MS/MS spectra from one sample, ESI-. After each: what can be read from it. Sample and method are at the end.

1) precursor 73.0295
44.9982   0.034 CHO2-, 60.6330   0.010
64.7111   0.010, 73.0295   1.000 C3H5O2- precursor
Interpretation: Ion C3H5O2-, likely [M-H]- of C3H6O2; structure open. This scan alone may not settle the call. Estimated probability 0.92. Observed at 568 s. CE 77.
Ranked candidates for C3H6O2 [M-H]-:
propionate, CCC(=O)O 0.40
Hydroxyacetone, CC(=O)CO 0.04
Methyl acetate, COC(C)=O 0.04
none of these 0.52

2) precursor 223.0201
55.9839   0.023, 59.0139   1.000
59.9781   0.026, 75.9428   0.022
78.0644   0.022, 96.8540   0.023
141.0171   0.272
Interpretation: Probably not a sample metabolite as such: salt cluster ion, C6H9O6Na2-. Estimated probability 0.97. Observed at 563 s. CE 77.

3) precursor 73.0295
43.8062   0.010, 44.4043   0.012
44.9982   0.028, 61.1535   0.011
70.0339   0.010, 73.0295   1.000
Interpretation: Ion formula C3H5O2-; adduct and structure open. This scan alone may not settle the call. Observed at 563 s. CE 77.

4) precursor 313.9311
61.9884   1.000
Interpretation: Reads as inorganic or metal-containing ion. Estimated probability 0.80. Observed at 565 s. CE 77.

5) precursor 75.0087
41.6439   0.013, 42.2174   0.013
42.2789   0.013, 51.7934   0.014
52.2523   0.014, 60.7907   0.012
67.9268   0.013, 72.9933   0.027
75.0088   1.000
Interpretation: Ion formula C2H3O3-; adduct and structure open. This scan alone may not settle the call. Observed at 565 s. CE 77.

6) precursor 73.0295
44.9982   0.035 CHO2-, 49.9920   0.009
55.5640   0.012, 65.4035   0.011
73.0295   1.000 C3H5O2- precursor
Interpretation: Ion formula C3H5O2-; adduct and structure open. This scan alone may not settle the call. Estimated probability 0.98. Observed at 558 s. CE 77.
Ranked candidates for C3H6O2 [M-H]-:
propionate, CCC(=O)O 0.26
none of these 0.74

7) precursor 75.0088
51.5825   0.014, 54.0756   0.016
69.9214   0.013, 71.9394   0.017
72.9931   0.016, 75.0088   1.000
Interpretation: Ion C2H3O3-, likely [M-H]- of C2H4O3; structure open. Observed at 560 s. CE 77.

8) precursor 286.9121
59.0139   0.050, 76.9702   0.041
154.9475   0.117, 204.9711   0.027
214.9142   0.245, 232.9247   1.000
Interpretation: Reads as inorganic or metal-containing ion. Estimated probability 0.80. Observed at 569 s. CE 77.

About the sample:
Organism or sample type: Mus musculus
Mass spectrometer: Thermo orbitrap exploris 240
Sample: treatment: 13C-labelled BCAA (Leu, Ile, Val) tracer; time: 6 h; genotype: control (empty vector); material: differentiated brown adipocytes; chromatography: HILIC; ACQUITY UPLC BEH Amide (100 × 2.1mm, 1.7um)
Project: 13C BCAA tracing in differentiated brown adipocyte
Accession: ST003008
